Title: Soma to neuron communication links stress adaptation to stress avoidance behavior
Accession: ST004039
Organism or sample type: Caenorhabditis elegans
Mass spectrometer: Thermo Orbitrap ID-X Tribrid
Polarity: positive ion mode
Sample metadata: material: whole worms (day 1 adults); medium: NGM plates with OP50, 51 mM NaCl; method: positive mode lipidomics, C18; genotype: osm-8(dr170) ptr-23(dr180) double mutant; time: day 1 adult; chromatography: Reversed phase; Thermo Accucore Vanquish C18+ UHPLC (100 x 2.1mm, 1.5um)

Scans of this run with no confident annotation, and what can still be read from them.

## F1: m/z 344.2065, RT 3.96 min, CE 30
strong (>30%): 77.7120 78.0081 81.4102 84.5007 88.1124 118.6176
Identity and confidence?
Tentative composition C17H30NO6+. Another ion of the same compound would help confirm this. Some main peaks are unassigned, so the spectrum may be mixed. The spectrum may be mixed.

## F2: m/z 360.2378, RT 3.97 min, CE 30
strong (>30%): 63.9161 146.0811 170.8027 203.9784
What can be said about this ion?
Tentative composition C18H34NO6+. This scan alone may not settle the call. Some main peaks are unassigned, so the spectrum may be mixed.

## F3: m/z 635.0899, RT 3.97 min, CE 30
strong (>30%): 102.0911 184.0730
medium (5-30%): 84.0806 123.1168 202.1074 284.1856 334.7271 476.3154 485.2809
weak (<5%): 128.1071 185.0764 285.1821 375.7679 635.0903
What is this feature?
By mass alone: 123.1168 C9H15+, 102.0911 C5H12NO+, 84.0806 C5H10N+. Formula: undetermined. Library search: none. The spectrum may be mixed.

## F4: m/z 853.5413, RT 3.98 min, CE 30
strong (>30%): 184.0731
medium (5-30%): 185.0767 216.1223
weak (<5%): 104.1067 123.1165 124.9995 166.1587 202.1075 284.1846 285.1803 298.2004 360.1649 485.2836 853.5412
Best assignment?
Tentative composition C46H79NO11P+. Likely class: Glycerophospholipids. The selected precursor is its M+1 isotope peak. Confidence 0.79.

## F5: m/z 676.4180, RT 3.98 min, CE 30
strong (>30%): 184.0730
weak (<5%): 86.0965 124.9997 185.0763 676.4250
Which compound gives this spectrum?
Probably PC 26:3;O2, C34H62NO10P, as [M+H]+. Confidence 0.87.
Peaks: 676.4250 = precursor; 184.0730 = C5H15NO4P+

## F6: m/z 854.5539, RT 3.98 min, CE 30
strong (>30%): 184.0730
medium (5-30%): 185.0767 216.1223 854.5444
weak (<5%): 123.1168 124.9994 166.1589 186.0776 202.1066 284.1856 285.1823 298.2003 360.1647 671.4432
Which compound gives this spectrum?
Tentative composition C46H81NO11P+. Confidence 0.72.
Peaks: 854.5444 = precursor; 216.1223 = C10H18NO4+; 184.0730 = C5H15NO4P+; 123.1168 = C9H15+

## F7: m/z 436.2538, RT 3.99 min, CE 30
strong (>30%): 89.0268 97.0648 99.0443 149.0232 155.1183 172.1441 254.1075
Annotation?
Tentative composition C20H38NO9+. This spectrum alone may not be enough to confirm it.

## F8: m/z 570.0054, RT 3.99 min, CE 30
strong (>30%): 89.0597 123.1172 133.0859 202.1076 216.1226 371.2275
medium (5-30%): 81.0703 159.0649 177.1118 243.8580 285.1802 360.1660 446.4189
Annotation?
By mass alone: 159.0649 C7H11O4+, 133.0859 C6H13O3+, 89.0597 C4H9O2+. Commonly read as 133.0859 (polyethylene glycol unit), 89.0597 (polyethylene glycol unit), though other structures fit. Formula: undetermined. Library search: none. The spectrum may be mixed.

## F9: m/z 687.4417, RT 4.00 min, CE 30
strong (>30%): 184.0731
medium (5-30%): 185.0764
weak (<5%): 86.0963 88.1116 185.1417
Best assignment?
Tentatively the lipid PS 30:2 (C36H66NO10P, [M+H-H2O]+). The selected precursor is its M+1 isotope peak. Confidence 0.67.

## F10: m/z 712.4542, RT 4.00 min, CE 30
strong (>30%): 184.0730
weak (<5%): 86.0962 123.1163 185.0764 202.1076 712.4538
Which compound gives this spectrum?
Tentative composition C38H67NO9P+. Confidence 0.58.
Peaks: 712.4538 = precursor; 184.0730 = C5H15NO4P+

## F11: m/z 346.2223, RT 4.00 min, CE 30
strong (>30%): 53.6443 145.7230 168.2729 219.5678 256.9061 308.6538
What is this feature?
Tentative composition C17H32NO6+. This scan alone may not settle the call. Some main peaks are unassigned, so the spectrum may be mixed.

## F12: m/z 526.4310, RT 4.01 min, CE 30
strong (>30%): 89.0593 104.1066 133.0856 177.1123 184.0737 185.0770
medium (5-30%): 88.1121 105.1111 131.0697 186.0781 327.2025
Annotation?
By mass alone: 133.0856 C6H13O3+, 131.0697 C6H11O3+, 104.1066 C5H14NO+, 89.0593 C4H9O2+, 88.1121 C5H14N+. Commonly read as 133.0856 (polyethylene glycol unit), 104.1066 (choline), 89.0593 (polyethylene glycol unit), though other structures fit. Formula: undetermined. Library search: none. The spectrum may be mixed.

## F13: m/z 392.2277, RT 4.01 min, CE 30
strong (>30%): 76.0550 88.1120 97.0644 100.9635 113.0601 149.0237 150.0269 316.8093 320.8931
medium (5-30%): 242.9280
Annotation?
Tentative composition C18H34NO8+. This scan alone may not settle the call. Confidence 0.73. The spectrum may be mixed.
Peaks: 149.0237 = C8H5O3+; 113.0601 = C6H9O2+; 97.0644 = C6H9O+; 88.1120 = C5H14N+

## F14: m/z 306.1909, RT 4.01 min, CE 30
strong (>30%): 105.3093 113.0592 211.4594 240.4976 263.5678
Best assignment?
Ion formula C14H28NO6+; adduct and structure open. This scan alone may not settle the call. Some main peaks are unassigned, so the spectrum may be mixed.

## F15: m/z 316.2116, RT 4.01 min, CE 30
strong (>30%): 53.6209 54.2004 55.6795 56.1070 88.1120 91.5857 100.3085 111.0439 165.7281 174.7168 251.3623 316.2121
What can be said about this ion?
Ion formula C16H30NO5+; adduct and structure open. This scan alone may not settle the call. Some main peaks are unassigned, so the spectrum may be mixed.

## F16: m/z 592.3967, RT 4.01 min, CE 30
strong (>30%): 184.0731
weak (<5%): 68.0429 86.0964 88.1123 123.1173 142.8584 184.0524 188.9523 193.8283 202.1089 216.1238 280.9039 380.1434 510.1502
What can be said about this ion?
Probably PC 22:1, C30H58NO8P, as [M+H]+. Confidence 0.83. The spectrum may be mixed.
Peaks: 184.0731 = C5H15NO4P+

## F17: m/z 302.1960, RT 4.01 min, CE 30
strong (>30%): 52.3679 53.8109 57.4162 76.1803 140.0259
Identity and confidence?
Ion formula C15H28NO5+; adduct and structure open. This scan alone may not settle the call. Some main peaks are unassigned, so the spectrum may be mixed.

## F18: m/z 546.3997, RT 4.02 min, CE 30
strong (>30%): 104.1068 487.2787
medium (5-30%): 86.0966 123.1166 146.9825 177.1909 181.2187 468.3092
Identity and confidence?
Tentative composition C29H56NO8+. This spectrum alone may not be enough to confirm it. Some main peaks are unassigned, so the spectrum may be mixed.

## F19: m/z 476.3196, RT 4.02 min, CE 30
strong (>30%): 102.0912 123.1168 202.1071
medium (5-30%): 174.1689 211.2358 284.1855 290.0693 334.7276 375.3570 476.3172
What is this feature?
By mass alone: 123.1168 C9H15+, 102.0912 C5H12NO+. Formula: undetermined. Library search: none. The spectrum may be mixed.

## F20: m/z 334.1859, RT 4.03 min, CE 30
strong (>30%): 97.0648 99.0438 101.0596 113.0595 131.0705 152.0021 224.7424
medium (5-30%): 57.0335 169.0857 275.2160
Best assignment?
C15H28NO7+; most likely C15H24O7 as [M+NH4]+. No structure assigned. This scan alone may not settle the call. Confidence 0.75.
Peaks: 169.0857 = C9H13O3+; 131.0705 = C6H11O3+; 113.0595 = C6H9O2+; 101.0596 = C5H9O2+; 99.0438 = C5H7O2+; 97.0648 = C6H9O+; 57.0335 = C3H5O+

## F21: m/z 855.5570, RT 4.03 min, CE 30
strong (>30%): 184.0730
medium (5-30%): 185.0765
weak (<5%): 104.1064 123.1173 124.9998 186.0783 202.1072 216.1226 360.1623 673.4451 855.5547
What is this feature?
Tentative composition C46H81NO11P+. The selected precursor is its M+1 isotope peak. Confidence 0.70.

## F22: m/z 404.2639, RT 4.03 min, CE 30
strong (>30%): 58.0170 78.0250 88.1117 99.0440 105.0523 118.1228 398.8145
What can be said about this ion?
Tentative composition C20H38NO7+. This scan alone may not settle the call. Confidence 0.82.
Peaks: 118.1228 = C6H16NO+; 99.0440 = C5H7O2+; 88.1117 = C5H14N+

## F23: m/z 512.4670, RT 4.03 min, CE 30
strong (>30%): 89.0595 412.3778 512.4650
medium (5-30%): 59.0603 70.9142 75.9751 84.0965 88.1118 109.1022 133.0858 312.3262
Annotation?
Tentative composition C31H62NO4+. Confidence 0.62. The spectrum may be mixed.
Peaks: 512.4650 = precursor; 412.3778 = C25H50NO3+; 312.3262 = C20H42NO+; 88.1118 = C5H14N+

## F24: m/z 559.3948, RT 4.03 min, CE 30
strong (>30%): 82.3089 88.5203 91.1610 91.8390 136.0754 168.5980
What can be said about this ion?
Ion formula C29H55N2O8+; adduct and structure open. Another ion of the same compound would help confirm this. Some main peaks are unassigned, so the spectrum may be mixed.

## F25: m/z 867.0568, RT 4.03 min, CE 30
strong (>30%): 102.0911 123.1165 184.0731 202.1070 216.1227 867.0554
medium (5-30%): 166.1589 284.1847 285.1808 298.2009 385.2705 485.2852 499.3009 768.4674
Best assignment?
By mass alone: 166.1589 C11H20N+, 123.1165 C9H15+, 102.0911 C5H12NO+. Formula: undetermined. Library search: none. The spectrum may be mixed.

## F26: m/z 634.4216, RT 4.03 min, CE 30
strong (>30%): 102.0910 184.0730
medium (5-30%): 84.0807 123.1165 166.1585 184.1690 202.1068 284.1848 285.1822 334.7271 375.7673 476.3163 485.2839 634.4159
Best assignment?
By mass alone: 166.1585 C11H20N+, 123.1165 C9H15+, 102.0910 C5H12NO+, 84.0807 C5H10N+. Tentative formulas, best first: C38H56N3O5+ 0.24. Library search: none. The spectrum may be mixed.

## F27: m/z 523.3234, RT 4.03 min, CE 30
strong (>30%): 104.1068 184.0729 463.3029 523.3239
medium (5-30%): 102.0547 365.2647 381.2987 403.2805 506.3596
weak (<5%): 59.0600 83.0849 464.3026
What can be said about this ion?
By mass alone: 104.1068 C5H14NO+, 102.0547 C4H8NO2+. Commonly read as 104.1068 (choline), though other structures fit. Formula: undetermined. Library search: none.

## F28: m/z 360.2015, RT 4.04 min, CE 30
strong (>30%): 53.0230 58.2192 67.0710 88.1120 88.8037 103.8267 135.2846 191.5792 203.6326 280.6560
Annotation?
Tentative composition C17H30NO7+. Another ion of the same compound would help confirm this. Some main peaks are unassigned, so the spectrum may be mixed. The spectrum may be mixed.

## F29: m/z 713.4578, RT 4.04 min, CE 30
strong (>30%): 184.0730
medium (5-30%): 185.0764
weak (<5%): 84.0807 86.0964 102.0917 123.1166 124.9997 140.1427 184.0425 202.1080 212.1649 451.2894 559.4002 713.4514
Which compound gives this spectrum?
Tentatively the lipid PS O-32:5 (C38H66NO9P, [M+H]+). The selected precursor is its M+1 isotope peak. Confidence 0.59.
